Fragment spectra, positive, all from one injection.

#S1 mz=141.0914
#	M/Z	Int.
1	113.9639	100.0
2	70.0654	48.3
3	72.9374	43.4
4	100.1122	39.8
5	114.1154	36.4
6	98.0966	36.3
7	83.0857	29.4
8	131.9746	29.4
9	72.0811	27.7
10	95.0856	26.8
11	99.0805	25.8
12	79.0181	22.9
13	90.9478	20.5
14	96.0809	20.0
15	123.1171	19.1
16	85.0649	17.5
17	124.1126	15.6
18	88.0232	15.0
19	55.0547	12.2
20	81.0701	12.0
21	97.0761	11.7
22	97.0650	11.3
Precursor loses C2H2O to 99.0805, CH2O2 to 95.0856, C2H4O2 to 81.0701. Low-mass fragments fit 99.0805 C6H11O+, 97.0761 C5H9N2+, 97.0650 C6H9O+, 96.0809 C6H10N+, 95.0856 C7H11+, 85.0649 C5H9O+, 83.0857 C6H11+, 81.0701 C6H9+, 72.0811 C4H10N+, 70.0654 C4H8N+, 55.0547 C4H7+. Commonly read as 70.0654 (proline immonium), though other structures fit. Observed at 307 s.

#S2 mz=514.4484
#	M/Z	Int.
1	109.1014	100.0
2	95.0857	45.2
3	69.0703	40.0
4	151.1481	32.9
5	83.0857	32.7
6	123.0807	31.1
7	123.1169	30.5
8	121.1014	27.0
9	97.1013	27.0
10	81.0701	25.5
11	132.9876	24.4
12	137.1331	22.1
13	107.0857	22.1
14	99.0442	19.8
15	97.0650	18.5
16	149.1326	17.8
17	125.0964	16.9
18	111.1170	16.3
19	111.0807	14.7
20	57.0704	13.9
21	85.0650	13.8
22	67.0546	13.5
Ranked ion formulas (unconfirmed): C30H60NO5+, score 0.50. Under C30H60NO5+: peaks explained: 151.1481 C11H19+, 149.1326 C11H17+, 137.1331 C10H17+, 125.0964 C8H13O+, 123.1169 C9H15+, 111.1170 C8H15+, 111.0807 C7H11O+, 109.1014 C8H13+, 107.0857 C8H11+, 99.0442 C5H7O2+, 97.1013 C7H13+, 97.0650 C6H9O+, 95.0857 C7H11+, 85.0650 C5H9O+, 83.0857 C6H11+, 81.0701 C6H9+, 69.0703 C5H9+, 67.0546 C5H7+, 57.0704 C4H9+. Observed at 399 s.

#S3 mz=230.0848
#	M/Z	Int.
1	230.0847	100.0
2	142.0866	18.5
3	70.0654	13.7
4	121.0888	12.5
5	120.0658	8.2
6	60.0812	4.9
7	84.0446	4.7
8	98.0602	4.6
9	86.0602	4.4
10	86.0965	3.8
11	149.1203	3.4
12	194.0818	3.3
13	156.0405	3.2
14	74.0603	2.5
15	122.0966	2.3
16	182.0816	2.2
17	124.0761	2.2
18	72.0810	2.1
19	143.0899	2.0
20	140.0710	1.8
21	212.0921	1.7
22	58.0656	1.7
Tentative composition C10H16NO3S+. This spectrum alone may not be enough to confirm it. Observed at 21 s.
Peaks: 58.0656 C3H8N+ | 60.0812 C3H10N+ | 70.0654 C4H8N+ | 72.0810 C4H10N+ | 74.0603 C3H8NO+ | 84.0446 C4H6NO+ | 86.0602 C4H8NO+ | 86.0965 C5H12N+ | 98.0602 C5H8NO+ | 120.0658 C4H10NO3+ | 122.0966 C8H12N+ | 124.0761 C7H10NO+ | 140.0710 C7H10NO2+ (C3H6OS lost) | 142.0866 C7H12NO2+ (C3H4OS lost) | 149.1203 C10H15N+• | 182.0816 C9H12NO3+ (CH4S lost) | 194.0818 C10H12NO3+ (H4S lost) | 230.0847 C10H16NO3S+ (precursor)
Possible structures for C10H15NO3S [M+H]+ (probability): Cc1cccc(C)c1NCCS(=O)(=O)O (in silico) 0.07 | Cc1ccc(N(C)CCS(=O)(=O)O)cc1 (in silico) 0.04 | something else 0.89

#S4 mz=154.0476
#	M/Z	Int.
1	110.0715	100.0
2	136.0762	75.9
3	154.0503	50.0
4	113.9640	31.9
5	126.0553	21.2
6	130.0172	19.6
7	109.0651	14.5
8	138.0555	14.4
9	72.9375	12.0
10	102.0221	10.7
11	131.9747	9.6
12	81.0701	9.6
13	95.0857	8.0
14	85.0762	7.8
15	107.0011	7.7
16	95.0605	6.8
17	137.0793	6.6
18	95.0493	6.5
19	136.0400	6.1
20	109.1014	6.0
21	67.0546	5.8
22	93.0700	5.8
Unknown. Observed at 20 s.

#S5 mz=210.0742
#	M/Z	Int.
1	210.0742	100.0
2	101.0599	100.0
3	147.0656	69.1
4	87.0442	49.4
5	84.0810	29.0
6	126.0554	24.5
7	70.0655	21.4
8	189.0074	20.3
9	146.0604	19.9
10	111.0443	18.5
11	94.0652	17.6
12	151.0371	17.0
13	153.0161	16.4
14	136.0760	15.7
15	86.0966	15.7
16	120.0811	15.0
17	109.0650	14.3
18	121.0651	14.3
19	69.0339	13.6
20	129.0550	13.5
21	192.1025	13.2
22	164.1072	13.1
Tentative composition C8H13NNaO4+. Another ion of the same compound would help confirm this. Observed at 29 s.
Peaks: 69.0339 C4H5O+ | 70.0655 C4H8N+ | 84.0810 C5H10N+ | 86.0966 C5H12N+ | 87.0442 C4H7O2+ | 94.0652 C6H8N+ | 101.0599 C5H9O2+ | 109.0650 C7H9O+ | 111.0443 C6H7O2+ (C2H6NNaO2 lost) | 121.0651 C8H9O+ (H4NNaO3 lost) | 126.0554 C6H8NO2+ (C2H5NaO2 lost) | 129.0550 C6H9O3+ (C2H4NNaO lost) | 136.0760 C8H10NO+ (H3NaO3 lost) | 147.0656 C6H11O4+ (C2H2NNa lost) | 151.0371 C6H8NaO3+ (C2H5NO lost) | 153.0161 C5H6NaO4+ (C3H7N lost) | 210.0742 C8H13NNaO4+ (precursor)

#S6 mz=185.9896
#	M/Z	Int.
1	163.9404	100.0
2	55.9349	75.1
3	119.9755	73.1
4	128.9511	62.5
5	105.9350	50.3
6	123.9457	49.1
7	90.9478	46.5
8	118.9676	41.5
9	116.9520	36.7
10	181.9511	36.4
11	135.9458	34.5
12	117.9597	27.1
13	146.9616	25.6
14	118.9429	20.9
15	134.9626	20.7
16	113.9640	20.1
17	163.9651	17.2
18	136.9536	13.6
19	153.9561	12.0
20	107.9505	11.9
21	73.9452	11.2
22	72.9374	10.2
Likely inorganic or metal-containing ion. Observed at 512 s.

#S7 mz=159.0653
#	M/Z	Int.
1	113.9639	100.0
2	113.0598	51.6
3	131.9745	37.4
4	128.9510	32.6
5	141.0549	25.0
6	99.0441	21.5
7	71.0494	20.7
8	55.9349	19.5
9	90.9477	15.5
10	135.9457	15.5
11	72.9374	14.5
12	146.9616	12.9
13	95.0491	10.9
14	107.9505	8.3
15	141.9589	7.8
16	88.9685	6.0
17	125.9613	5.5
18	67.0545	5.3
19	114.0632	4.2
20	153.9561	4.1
Likely formula C7H10O4 ([M+H]+, ion C7H11O4+). Some main peaks are unassigned, so the spectrum may be mixed. Observed at 45 s.

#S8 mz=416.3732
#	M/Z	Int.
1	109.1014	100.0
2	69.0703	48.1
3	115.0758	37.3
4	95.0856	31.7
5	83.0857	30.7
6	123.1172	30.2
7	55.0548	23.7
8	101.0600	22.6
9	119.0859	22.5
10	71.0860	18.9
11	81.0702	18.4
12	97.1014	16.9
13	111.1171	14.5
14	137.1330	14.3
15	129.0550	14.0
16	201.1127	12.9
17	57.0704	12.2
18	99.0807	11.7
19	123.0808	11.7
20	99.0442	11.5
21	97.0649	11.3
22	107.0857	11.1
Tentative composition C24H50NO4+. Observed at 390 s.
Peaks: 55.0548 C4H7+ | 57.0704 C4H9+ | 69.0703 C5H9+ | 71.0860 C5H11+ | 81.0702 C6H9+ | 83.0857 C6H11+ | 95.0856 C7H11+ | 97.0649 C6H9O+ | 97.1014 C7H13+ | 99.0442 C5H7O2+ | 99.0807 C6H11O+ | 101.0600 C5H9O2+ | 107.0857 C8H11+ | 109.1014 C8H13+ | 111.1171 C8H15+ | 115.0758 C6H11O2+ | 119.0859 C9H11+ | 123.1172 C9H15+ | 129.0550 C6H9O3+ | 137.1330 C10H17+ | 201.1127 C10H17O4+
Possible structures for C24H46O4 [M+NH4]+ (probability): Dilauroyl peroxide, CCCCCCCCCCCC(=O)OOC(=O)CCCCCCCCCCC 0.32 | something else 0.68

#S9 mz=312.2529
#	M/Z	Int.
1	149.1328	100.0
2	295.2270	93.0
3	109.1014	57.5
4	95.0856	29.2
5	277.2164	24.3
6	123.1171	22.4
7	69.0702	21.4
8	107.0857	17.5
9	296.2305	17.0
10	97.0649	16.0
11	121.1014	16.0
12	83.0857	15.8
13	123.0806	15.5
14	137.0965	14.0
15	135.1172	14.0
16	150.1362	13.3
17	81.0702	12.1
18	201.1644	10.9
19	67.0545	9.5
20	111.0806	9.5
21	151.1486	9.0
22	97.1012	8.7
Likely formula C18H30O3 ([M+NH4]+, ion C18H34NO3+). Observed at 313 s.
Peaks: 67.0545 C5H7+ | 69.0702 C5H9+ | 81.0702 C6H9+ | 83.0857 C6H11+ | 95.0856 C7H11+ | 97.0649 C6H9O+ | 97.1012 C7H13+ | 107.0857 C8H11+ | 109.1014 C8H13+ | 111.0806 C7H11O+ | 123.1171 C9H15+ | 135.1172 C10H15+ | 149.1328 C11H17+ | 151.1486 C11H19+ | 201.1644 C15H21+ | 277.2164 C18H29O2+ (H2O + NH3 lost) | 295.2270 C18H31O3+ (NH3 lost)

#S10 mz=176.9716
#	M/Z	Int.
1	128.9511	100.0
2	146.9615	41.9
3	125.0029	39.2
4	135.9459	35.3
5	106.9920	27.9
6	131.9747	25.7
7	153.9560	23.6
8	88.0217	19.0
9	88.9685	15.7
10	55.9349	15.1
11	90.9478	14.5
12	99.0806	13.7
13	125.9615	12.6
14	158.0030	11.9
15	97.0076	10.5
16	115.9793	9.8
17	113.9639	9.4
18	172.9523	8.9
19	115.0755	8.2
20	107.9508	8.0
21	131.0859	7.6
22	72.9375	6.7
Likely inorganic or metal-containing ion. Observed at 102 s.

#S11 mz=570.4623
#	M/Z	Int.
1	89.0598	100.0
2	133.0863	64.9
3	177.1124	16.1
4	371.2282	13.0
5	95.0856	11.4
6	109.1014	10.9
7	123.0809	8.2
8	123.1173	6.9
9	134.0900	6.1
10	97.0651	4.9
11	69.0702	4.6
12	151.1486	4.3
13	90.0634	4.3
Low-mass fragments fit 133.0863 C6H13O3+, 123.1173 C9H15+, 109.1014 C8H13+, 95.0856 C7H11+, 89.0598 C4H9O2+. Commonly read as 133.0863 (polyethylene glycol unit), 89.0598 (polyethylene glycol unit), though other structures fit. Observed at 372 s.

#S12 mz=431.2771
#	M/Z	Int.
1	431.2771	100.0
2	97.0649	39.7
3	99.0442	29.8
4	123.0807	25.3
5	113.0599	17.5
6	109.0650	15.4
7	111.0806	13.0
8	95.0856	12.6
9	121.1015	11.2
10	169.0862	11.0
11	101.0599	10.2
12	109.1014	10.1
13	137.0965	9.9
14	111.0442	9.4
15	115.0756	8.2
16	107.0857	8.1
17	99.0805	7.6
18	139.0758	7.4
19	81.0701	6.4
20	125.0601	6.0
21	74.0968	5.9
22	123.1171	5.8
Tentative composition C21H39N2O7+. Another ion of the same compound would help confirm this. Observed at 245 s.
Peaks: 74.0968 C4H12N+ | 81.0701 C6H9+ | 95.0856 C7H11+ | 97.0649 C6H9O+ | 99.0442 C5H7O2+ | 99.0805 C6H11O+ | 101.0599 C5H9O2+ | 107.0857 C8H11+ | 109.0650 C7H9O+ | 109.1014 C8H13+ | 111.0442 C6H7O2+ | 111.0806 C7H11O+ | 113.0599 C6H9O2+ | 115.0756 C6H11O2+ | 123.1171 C9H15+ | 125.0601 C7H9O2+ | 139.0758 C8H11O2+ | 169.0862 C9H13O3+ | 431.2771 C21H39N2O7+ (precursor)

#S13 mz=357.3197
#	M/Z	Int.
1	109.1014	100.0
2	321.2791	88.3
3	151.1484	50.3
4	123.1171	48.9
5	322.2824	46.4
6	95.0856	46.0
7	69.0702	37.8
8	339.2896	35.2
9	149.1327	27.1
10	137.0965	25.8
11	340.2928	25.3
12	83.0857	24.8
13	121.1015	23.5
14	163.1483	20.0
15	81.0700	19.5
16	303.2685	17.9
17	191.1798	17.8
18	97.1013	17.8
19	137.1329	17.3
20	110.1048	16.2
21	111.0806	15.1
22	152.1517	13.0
Likely formula C21H38O3 ([M+NH4]+, ion C21H42NO3+). What was isolated is the M+1 isotope of that ion. Observed at 365 s.

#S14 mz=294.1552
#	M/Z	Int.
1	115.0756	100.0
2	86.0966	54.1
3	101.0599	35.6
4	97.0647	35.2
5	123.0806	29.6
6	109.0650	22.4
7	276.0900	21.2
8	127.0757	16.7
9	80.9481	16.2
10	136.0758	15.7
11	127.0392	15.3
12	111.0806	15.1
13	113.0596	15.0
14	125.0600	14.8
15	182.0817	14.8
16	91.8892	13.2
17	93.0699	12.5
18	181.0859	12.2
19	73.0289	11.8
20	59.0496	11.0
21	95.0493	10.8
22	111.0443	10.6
Tentative composition C12H24NO7+. Observed at 85 s.
Peaks: 59.0496 C3H7O+ | 73.0289 C3H5O2+ | 86.0966 C5H12N+ | 93.0699 C7H9+ | 95.0493 C6H7O+ | 97.0647 C6H9O+ | 101.0599 C5H9O2+ | 109.0650 C7H9O+ | 111.0443 C6H7O2+ | 111.0806 C7H11O+ | 113.0596 C6H9O2+ | 115.0756 C6H11O2+ | 125.0600 C7H9O2+ | 127.0392 C6H7O3+ | 127.0757 C7H11O2+ | 136.0758 C8H10NO+ | 181.0859 C10H13O3+ | 182.0817 C9H12NO3+

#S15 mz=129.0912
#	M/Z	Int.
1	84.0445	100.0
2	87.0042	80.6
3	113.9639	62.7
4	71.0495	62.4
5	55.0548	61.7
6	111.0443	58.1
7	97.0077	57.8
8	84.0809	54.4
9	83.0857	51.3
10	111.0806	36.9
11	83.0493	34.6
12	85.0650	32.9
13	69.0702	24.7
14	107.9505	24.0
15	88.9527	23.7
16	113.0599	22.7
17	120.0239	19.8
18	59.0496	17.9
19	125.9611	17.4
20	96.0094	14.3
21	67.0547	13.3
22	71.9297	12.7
Precursor loses H2O to 111.0806, CH2O2 to 83.0857, C2H6O to 83.0493, C2H4O2 to 69.0702. Low-mass fragments fit 113.0599 C6H9O2+, 111.0806 C7H11O+, 85.0650 C5H9O+, 84.0809 C5H10N+, 84.0445 C4H6NO+, 83.0857 C6H11+, 83.0493 C5H7O+, 71.0495 C4H7O+, 69.0702 C5H9+, 67.0547 C5H7+, 59.0496 C3H7O+, 55.0548 C4H7+. Commonly read as 84.0809 (lysine or pipecolate immonium), 84.0445 (glutamate or glutamine fragment), though other structures fit. Observed at 42 s.

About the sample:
Organism or sample type: Mus musculus
Instrument: Q Exactive
Sample: material: feces; treatment: mono-colonized with Bacteroides uniformis
Dataset: Mono-Colonized GF Reporter Mice
